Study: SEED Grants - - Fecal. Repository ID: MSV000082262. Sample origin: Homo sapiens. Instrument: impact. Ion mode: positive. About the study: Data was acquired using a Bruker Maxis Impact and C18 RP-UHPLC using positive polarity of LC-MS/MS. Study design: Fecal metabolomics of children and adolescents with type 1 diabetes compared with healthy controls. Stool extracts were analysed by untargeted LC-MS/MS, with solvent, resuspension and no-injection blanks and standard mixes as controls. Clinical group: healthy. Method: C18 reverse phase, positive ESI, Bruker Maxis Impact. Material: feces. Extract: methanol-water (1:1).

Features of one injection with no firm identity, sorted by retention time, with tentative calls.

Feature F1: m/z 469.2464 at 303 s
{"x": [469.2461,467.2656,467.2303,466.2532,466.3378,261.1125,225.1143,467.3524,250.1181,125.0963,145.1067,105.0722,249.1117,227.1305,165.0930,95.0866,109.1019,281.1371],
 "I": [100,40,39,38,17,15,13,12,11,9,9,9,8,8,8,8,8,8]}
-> Tentative composition C22H38NaO9+. Another ion of the same compound would help confirm this.

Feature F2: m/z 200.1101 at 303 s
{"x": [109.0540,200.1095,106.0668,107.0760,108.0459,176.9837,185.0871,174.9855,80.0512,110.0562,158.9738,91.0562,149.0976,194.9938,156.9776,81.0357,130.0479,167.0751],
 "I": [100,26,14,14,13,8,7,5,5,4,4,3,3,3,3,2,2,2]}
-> Tentatively 3-(4-methylanilino)phenol, Cc1ccc(Nc2cccc(O)c2)cc1 or a related isomer (C13H13NO, [M+H]+). Likely class: Benzene and substituted derivatives. (p = 0.51).
Fragment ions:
200.1095 precursor
108.0459 C6H6NO+
106.0668 C7H8N+
80.0512 C5H6N+

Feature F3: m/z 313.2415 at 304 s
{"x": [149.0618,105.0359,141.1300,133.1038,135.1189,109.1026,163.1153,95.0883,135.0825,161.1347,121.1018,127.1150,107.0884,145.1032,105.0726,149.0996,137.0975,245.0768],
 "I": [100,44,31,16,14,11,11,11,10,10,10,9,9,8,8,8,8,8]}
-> Tentative composition C18H33O4+. A better scan would help confirm this. (p = 0.80).
Fragment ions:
161.1347 C12H17+
149.0618 C9H9O2+
145.1032 C11H13+
137.0975 C9H13O+
135.1189 C10H15+
135.0825 C9H11O+
121.1018 C9H13+
109.1026 C8H13+

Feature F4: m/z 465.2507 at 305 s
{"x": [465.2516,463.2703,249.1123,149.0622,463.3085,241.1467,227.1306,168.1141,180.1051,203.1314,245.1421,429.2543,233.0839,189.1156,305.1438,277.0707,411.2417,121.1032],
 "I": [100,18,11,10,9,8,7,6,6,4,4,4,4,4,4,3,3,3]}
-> Low-mass fragments fit 121.1032 C9H13+.

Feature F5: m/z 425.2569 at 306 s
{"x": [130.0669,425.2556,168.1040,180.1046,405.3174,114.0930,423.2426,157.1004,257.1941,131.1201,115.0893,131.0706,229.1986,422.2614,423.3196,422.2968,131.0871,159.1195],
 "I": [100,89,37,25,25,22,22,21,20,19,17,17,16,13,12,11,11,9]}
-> No confident match or formula.

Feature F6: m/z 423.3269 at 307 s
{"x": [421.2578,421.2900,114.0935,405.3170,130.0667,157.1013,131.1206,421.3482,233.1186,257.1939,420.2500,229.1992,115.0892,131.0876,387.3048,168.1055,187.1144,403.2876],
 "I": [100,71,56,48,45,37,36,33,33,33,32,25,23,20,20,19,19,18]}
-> Tentative composition C24H43N2O4+. A better scan would help confirm this. Much of the strong signal is not assigned to this ion.

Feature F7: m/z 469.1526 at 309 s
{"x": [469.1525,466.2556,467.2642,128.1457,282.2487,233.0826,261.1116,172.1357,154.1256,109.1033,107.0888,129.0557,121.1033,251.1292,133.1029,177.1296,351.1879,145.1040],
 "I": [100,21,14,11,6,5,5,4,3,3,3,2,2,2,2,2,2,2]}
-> Low-mass fragments fit 121.1033 C9H13+.

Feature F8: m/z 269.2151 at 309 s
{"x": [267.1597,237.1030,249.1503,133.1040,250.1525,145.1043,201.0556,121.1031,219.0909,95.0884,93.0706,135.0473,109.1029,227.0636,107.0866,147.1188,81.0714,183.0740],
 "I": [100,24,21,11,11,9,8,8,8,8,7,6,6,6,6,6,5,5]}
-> Low-mass fragments fit 121.1031 C9H13+, 109.1029 C8H13+, 107.0866 C8H11+, 81.0714 C6H9+.

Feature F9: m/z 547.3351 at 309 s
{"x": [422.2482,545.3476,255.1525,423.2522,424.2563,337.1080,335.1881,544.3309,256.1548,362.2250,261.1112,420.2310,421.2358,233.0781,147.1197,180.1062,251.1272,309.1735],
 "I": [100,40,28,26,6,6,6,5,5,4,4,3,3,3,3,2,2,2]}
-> Tentative composition C32H43N4O4+. A better scan would help confirm this. (p = 0.71).
Fragment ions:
362.2250 C23H28N3O+
335.1881 C20H23N4O+
255.1525 C16H19N2O+

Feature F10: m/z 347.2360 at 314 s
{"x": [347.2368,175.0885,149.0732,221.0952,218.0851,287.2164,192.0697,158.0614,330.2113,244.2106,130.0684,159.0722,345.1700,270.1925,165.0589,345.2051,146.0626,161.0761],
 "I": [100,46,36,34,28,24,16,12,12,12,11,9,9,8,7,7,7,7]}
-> Composition C20H31N2O3+; not identified further. A better scan would help confirm this.

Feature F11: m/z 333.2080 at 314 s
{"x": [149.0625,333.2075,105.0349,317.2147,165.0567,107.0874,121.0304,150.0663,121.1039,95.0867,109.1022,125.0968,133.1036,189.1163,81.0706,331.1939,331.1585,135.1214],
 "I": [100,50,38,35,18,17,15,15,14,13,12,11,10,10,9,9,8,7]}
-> Tentative composition C20H29O4+. A better scan would help confirm this.

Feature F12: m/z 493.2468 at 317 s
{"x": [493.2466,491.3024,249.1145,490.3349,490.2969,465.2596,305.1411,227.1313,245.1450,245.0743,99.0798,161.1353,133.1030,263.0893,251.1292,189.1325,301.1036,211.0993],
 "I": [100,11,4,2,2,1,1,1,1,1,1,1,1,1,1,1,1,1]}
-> Tentative composition C24H38NaO9+. Another ion of the same compound would help confirm this.

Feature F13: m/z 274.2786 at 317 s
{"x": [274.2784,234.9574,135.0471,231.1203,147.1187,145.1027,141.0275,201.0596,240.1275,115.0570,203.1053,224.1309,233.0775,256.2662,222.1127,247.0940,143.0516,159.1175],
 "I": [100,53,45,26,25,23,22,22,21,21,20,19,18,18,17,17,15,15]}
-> Mass differences fit H2O to 256.2662.

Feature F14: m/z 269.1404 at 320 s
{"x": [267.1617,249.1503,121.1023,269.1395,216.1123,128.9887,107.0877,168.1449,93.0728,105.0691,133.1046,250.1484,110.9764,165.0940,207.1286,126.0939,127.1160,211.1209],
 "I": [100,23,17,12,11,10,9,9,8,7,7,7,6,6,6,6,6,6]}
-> Tentative composition C14H21O5+. A better scan would help confirm this. Much of the strong signal is not assigned to this ion.

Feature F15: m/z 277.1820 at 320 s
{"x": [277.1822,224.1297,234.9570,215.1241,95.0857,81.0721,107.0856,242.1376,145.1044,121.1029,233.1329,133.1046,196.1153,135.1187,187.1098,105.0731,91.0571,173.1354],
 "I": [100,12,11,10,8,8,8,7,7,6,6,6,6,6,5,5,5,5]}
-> Tentative composition C17H25O3+.

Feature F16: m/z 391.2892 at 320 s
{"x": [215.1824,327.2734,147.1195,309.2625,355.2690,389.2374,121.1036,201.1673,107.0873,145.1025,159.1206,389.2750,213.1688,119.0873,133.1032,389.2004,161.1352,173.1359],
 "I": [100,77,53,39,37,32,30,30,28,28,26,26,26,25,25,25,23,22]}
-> Mass differences fit 2 H2O to 355.2690, CH2O2 + H2O to 327.2734. Low-mass fragments fit 107.0873 C8H11+. Ranked ion formulas (unconfirmed): C21H43O4S+, score 0.44.

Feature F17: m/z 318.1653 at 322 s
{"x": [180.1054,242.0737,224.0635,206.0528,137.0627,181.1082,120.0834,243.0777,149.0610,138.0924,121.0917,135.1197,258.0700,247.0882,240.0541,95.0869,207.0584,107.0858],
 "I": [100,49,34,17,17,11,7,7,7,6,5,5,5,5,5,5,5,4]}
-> Tentative composition C13H24N3O6+. This spectrum alone may not be enough to confirm it. Much of the strong signal is not assigned to this ion.

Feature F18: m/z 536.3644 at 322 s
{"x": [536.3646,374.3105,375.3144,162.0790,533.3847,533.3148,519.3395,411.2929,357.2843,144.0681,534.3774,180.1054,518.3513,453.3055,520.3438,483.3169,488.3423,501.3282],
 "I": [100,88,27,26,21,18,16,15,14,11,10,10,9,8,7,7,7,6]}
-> Tentative composition C30H50NO7+.

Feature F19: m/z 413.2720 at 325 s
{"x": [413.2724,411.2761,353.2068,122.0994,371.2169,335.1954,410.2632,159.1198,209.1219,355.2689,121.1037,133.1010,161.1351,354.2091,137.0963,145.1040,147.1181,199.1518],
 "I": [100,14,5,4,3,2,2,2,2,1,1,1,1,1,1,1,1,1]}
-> Tentative composition C24H38NaO4+. A better scan would help confirm this.

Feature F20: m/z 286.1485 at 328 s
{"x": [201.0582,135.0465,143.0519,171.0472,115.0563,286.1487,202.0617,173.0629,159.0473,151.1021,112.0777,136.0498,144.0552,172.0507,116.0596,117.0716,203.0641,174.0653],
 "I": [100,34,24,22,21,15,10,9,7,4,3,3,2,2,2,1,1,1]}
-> Ranked ion formulas (unconfirmed): C14H24NO3S+, score 0.62. The first would be C14H23NO3S as [M+H]+. If C14H24NO3S+: fragments: 201.0582 C9H13O3S+, 173.0629 C8H13O2S+, 171.0472 C8H11O2S+, 159.0473 C7H11O2S+, 143.0519 C7H11OS+, 135.0465 C5H11O2S+.

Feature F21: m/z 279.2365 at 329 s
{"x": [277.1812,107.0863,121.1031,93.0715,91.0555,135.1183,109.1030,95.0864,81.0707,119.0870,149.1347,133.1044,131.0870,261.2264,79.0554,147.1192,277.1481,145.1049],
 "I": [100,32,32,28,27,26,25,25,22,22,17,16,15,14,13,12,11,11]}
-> Mass differences fit H2O to 261.2264. Low-mass fragments fit 135.1183 C10H15+, 121.1031 C9H13+, 109.1030 C8H13+, 93.0715 C7H9+, 79.0554 C6H7+.

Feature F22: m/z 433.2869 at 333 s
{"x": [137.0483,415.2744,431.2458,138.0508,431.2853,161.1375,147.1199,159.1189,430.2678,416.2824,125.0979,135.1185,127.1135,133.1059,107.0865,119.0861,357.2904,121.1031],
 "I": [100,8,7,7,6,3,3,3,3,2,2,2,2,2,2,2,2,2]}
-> Ranked ion formulas (unconfirmed): C25H41N2O2S+, score 0.15.

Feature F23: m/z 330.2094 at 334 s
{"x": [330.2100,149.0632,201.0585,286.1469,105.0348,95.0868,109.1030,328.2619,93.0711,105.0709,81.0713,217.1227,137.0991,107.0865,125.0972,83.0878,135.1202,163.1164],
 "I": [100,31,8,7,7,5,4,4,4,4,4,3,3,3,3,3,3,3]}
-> Composition C20H28NO3+; not identified further. A better scan would help confirm this.

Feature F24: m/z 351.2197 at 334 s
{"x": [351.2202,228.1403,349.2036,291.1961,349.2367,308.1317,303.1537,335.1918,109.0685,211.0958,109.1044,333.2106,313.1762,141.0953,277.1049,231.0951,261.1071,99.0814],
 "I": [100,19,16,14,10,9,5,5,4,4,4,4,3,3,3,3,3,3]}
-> Composition C20H31O5+; not identified further. A better scan would help confirm this.

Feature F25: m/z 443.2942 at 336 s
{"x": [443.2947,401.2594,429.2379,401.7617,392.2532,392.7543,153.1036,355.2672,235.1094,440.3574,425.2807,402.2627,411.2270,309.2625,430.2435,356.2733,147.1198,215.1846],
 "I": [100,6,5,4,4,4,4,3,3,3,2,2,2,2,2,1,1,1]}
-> Mass differences fit H2O to 425.2807.
